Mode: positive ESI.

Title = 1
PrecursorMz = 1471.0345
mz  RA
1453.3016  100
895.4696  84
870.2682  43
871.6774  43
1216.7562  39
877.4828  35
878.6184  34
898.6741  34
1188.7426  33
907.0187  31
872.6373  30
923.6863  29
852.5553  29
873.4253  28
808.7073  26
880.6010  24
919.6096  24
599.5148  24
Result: Best ion formula, uncertain: C81H150NO17P2+. Much of the strong signal is not assigned to this ion. RT = 3956 s

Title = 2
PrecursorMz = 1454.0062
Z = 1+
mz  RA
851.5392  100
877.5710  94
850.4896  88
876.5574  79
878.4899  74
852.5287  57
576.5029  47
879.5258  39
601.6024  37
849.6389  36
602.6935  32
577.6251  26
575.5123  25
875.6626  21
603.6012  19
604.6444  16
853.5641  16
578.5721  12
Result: Best ion formula, uncertain: C81H147O17P2+. Another ion of the same compound would help confirm this. Much of the strong signal is not assigned to this ion. RT = 3958 s

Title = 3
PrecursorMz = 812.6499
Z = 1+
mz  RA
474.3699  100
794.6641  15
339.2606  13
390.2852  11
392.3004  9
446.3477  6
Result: Probably PE 42:1, C47H92NO8P, as [M+H-H2O]+. Estimated probability 0.71. RT = 3925 s.
Peak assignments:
- 474.3699 = C26H53NO4P+

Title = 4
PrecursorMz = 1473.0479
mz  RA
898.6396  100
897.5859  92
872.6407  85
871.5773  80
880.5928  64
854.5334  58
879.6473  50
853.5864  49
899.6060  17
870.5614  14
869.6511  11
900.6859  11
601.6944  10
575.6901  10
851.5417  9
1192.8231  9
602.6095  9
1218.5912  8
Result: Best ion formula, uncertain: C81H152NO17P2+. A better scan would help confirm this. Much of the strong signal is not assigned to this ion. RT = 3961 s

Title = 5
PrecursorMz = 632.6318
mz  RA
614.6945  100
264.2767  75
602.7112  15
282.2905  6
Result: Ion formula C42H82NO2+; adduct and structure open. A better scan would help confirm this. Much of the strong signal is not assigned to this ion. RT = 3939 s

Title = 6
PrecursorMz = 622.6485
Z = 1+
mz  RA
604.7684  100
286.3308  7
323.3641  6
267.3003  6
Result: Best ion formula, uncertain: C41H84NO2+. Much of the strong signal is not assigned to this ion. RT = 3985 s

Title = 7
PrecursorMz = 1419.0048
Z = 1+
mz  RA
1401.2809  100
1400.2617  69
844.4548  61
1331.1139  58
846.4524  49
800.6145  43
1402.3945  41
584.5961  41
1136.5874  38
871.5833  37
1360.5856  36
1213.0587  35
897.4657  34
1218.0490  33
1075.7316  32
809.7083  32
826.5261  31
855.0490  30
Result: Best ion formula, uncertain: C77H146NO17P2+. Much of the strong signal is not assigned to this ion. RT = 3933 s

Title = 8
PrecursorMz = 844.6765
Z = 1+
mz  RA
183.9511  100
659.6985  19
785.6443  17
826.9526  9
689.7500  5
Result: Best ion formula, uncertain: C48H95NO8P+. A better scan would help confirm this. Much of the strong signal is not assigned to this ion. RT = 3975 s

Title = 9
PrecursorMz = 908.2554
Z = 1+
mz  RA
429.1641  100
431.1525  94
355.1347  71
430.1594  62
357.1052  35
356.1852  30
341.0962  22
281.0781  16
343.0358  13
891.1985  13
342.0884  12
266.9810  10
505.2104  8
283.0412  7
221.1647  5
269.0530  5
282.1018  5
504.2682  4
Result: Reads as siloxane background ion. A better scan would help confirm this. Estimated probability 0.93. RT = 3988 s

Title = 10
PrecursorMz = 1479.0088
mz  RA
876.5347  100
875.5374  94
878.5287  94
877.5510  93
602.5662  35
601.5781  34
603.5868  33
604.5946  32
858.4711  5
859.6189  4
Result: Best ion formula, uncertain: C81H148NaO17P2+. The selected precursor is its M+1 isotope peak. RT = 4003 s

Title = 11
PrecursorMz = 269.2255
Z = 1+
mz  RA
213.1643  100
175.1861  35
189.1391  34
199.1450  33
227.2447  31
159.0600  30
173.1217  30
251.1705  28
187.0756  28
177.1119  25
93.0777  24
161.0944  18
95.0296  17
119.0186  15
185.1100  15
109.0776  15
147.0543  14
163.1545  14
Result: Best ion formula, uncertain: C20H29+. Much of the strong signal is not assigned to this ion. RT = 3992 s

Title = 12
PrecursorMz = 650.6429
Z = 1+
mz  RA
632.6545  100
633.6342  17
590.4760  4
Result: Best ion formula, uncertain: C42H84NO3+. RT = 3941 s

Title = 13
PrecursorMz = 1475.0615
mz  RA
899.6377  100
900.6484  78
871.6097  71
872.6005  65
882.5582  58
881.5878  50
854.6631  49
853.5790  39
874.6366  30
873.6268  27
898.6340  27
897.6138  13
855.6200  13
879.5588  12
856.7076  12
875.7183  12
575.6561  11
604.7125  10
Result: Best ion formula, uncertain: C81H152NO17P2+. The selected precursor is its M+2 isotope peak. RT = 4002 s

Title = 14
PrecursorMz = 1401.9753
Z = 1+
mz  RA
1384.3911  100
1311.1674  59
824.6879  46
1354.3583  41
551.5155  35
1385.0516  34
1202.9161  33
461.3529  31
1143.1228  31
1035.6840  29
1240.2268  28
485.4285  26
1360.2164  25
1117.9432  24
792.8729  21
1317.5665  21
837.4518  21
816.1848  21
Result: Best ion formula, uncertain: C77H143O17P2+. Another ion of the same compound would help confirm this. Much of the strong signal is not assigned to this ion. RT = 3942 s

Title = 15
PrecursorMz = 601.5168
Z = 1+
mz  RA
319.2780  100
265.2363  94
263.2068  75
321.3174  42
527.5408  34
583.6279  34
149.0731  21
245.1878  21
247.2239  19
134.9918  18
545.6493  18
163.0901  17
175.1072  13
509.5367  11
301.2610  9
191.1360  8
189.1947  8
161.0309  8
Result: Best ion formula, uncertain: C39H69O4+. A better scan would help confirm this. RT = 3965 s

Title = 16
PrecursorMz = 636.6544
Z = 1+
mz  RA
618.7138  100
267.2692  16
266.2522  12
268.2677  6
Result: Reads as inorganic or metal-containing ion. A better scan would help confirm this. Estimated probability 0.78. RT = 3957 s

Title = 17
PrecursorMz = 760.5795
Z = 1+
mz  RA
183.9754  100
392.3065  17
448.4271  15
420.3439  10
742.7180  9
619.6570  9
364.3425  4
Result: Tentatively the lipid PC 34:1 (C42H83NO8P, [M]+). A better scan would help confirm this. Estimated probability 0.53. RT = 3949 s

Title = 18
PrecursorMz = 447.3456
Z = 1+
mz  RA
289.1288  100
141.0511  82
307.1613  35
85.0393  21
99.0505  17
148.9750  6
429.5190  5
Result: Best ion formula, uncertain: C28H47O4+. A better scan would help confirm this. Much of the strong signal is not assigned to this ion. RT = 3931 s

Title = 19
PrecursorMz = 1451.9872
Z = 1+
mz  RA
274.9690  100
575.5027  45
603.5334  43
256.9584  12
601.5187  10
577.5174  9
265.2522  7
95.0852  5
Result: Ion C79H146NaO17P2+, likely [M+Na]+ of C79H146O17P2; structure open. Estimated probability 0.79. RT = 3996 s.
Peak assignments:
- 95.0852 = C7H11+
- 256.9584 = C3H8NaO8P2+
- 265.2522 = C18H33O+
- 274.9690 = C3H10NaO9P2+

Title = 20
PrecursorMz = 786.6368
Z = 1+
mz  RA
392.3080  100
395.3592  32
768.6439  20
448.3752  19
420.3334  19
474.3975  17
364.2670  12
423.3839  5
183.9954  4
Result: Best ion formula, uncertain: C45H89NO7P+. A better scan would help confirm this. RT = 3922 s

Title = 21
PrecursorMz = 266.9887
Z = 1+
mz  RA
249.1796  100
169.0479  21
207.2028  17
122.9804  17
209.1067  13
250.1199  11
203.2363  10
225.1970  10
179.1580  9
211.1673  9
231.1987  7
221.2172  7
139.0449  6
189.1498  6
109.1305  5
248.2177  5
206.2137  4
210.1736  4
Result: Reads as inorganic or metal-containing ion. A better scan would help confirm this. Estimated probability 0.78. RT = 3980 s

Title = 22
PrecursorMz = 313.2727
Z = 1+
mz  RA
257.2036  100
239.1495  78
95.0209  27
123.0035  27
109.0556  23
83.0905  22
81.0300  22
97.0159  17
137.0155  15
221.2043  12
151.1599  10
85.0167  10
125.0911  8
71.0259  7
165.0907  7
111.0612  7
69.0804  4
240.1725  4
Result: Best ion formula, uncertain: C19H37O3+. A better scan would help confirm this. RT = 3920 s

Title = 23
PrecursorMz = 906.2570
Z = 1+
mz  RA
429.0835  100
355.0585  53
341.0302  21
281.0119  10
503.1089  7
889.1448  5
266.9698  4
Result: Reads as siloxane background ion. Estimated probability 0.95. RT = 3986 s

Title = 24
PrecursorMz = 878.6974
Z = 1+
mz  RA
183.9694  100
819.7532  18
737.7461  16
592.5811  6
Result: Best ion formula, uncertain: C52H97NO7P+. A better scan would help confirm this. Much of the strong signal is not assigned to this ion. RT = 3943 s

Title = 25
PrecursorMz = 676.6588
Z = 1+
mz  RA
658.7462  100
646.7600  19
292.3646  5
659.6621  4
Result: Ion formula C44H86NO3+; adduct and structure open. A better scan would help confirm this. Much of the strong signal is not assigned to this ion. RT = 3978 s

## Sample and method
Sample origin: Homo sapiens
Instrument: LTQ Orbitrap Velos
Study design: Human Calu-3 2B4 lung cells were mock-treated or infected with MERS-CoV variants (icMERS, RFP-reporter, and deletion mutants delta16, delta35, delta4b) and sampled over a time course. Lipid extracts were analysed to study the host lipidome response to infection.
Sample: method: lipidomics, positive mode; time: 0 hours; treatment: mock infection; material: Calu-3 2B4 cells
Dataset: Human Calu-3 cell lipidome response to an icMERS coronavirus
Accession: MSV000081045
